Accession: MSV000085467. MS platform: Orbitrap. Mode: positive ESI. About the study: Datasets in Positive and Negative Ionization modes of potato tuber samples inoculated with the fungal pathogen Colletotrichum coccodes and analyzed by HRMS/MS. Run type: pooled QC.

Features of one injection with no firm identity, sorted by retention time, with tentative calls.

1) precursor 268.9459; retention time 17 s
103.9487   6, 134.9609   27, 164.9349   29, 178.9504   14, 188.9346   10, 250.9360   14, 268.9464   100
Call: Likely inorganic or metal-containing ion. Confidence 0.80.

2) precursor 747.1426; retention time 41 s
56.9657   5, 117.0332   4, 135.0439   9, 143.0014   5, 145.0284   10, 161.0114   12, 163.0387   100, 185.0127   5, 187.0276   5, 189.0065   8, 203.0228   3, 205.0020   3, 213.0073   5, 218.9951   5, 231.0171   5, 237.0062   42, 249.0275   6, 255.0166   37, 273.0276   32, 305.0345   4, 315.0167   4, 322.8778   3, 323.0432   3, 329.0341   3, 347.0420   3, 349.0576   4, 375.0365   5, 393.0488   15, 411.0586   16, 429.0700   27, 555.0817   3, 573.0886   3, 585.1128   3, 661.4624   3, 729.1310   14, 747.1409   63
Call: Mass differences fit H2O to 729.1310. Ranked ion formulas (unconfirmed): C22H39N2O22S2+ 0.21. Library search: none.

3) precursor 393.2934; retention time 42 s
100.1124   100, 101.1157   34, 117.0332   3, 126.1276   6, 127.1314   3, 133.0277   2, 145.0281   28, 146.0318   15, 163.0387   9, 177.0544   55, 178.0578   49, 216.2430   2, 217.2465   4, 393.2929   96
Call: Ion C22H38N3O3+, likely [M+H]+ of C22H37N3O3; structure open. What was isolated is the M+1 isotope of that ion. Confidence 0.88.

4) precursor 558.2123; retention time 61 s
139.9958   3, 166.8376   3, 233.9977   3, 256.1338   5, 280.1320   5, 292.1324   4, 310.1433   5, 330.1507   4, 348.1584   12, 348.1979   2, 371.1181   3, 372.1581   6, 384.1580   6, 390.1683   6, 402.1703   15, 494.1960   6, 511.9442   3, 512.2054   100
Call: Mass differences fit CH2O2 to 512.2054. Ranked ion formulas (unconfirmed): C32H32NO8+ 0.39. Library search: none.

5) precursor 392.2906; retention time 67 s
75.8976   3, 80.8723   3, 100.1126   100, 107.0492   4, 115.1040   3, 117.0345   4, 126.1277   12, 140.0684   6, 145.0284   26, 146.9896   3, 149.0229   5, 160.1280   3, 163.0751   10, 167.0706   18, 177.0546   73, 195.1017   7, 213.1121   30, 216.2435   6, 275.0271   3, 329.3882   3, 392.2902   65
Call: Ion C22H38N3O3+, likely [M+H]+ of C22H37N3O3; structure open. Confidence 0.82.
Fragment ions: 392.2902 precursor; 216.2435 C12H30N3+; 213.1121 C9H15N3O3+•; 195.1017 C11H15O3+; 177.0546 C10H9O3+; 167.0706 C9H11O3+; 163.0751 C10H11O2+; 149.0229 C8H5O3+; 145.0284 C9H5O2+; 126.1277 C8H16N+; 100.1126 C6H14N+
Candidates for C22H37N3O3 [M+H]+, with the chance of each: COc1cc(C=CC(=O)N(CCCCN(C)C)CCCCN(C)C)ccc1O (in silico) (0.19); not listed (0.81)

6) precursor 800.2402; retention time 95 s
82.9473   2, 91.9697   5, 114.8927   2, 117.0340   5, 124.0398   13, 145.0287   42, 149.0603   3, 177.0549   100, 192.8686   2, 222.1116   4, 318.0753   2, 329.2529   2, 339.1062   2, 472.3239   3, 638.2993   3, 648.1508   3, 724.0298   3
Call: Best ion formula, uncertain: C38H42NO18+. Confidence 0.55.
Fragment ions: 177.0549 C10H9O3+; 145.0287 C9H5O2+; 124.0398 C6H6NO2+; 117.0340 C8H5O+

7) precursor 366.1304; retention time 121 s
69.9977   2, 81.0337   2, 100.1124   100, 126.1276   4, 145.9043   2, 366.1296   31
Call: [M+Na]+ of C19H21NO5, probably N-trans-Sinapoyltyramine, COc1cc(C=CC(=O)NCCc2ccc(O)cc2)cc(OC)c1O. Likely class: Cinnamic acids and derivatives. This ion alone may not settle the call. Confidence 0.85.
Fragment ions: 366.1296 precursor; 126.1276 C8H16N+; 100.1124 C6H14N+

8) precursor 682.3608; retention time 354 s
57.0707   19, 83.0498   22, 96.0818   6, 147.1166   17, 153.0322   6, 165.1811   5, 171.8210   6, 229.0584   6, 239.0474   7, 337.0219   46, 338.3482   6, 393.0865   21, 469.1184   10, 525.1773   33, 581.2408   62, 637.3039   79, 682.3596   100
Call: Mass differences fit C2H7N to 637.3039. Low-mass fragments fit 147.1166 C11H15+, 96.0818 C6H10N+, 83.0498 C5H7O+, 57.0707 C4H9+. No formula scored well. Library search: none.

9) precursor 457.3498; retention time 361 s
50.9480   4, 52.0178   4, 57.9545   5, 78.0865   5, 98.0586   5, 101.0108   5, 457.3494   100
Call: Ion formula C24H50NaO6+; adduct and structure open. This ion alone may not settle the call.

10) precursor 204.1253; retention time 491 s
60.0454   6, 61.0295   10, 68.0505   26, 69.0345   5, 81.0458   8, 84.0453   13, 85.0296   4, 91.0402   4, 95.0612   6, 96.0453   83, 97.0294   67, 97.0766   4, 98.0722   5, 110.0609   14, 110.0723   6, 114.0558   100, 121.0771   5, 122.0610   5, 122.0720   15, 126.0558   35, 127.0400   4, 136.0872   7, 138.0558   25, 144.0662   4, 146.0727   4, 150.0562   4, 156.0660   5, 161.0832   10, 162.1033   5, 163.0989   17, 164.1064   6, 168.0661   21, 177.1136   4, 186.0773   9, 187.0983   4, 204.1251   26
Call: Best ion formula, uncertain: C9H18NO4+. Confidence 0.85.
Fragment ions: 204.1251 precursor; 156.0660 C7H10NO3+ loss of C2H8O; 144.0662 C6H10NO3+ loss of C3H8O; 138.0558 C7H8NO2+ loss of C2H10O2; 126.0558 C6H8NO2+ loss of C3H10O2; 122.0720 C8H10O+•; 122.0610 C7H8NO+ loss of C2H10O3; 114.0558 C5H8NO2+ loss of C4H10O2; 110.0609 C6H8NO+ loss of C3H10O3; 97.0294 C5H5O2+; 96.0453 C5H6NO+; 91.0402 C3H7O3+; 85.0296 C4H5O2+; 84.0453 C4H6NO+; 69.0345 C4H5O+; 68.0505 C4H6N+; 61.0295 C2H5O2+; 60.0454 C2H6NO+

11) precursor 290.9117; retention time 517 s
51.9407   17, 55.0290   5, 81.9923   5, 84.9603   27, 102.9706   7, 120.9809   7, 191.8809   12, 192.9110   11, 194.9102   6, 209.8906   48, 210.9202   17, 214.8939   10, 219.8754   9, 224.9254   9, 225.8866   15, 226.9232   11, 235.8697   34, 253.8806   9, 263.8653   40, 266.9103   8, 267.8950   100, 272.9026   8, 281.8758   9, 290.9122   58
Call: Likely inorganic or metal-containing ion. Confidence 0.80.
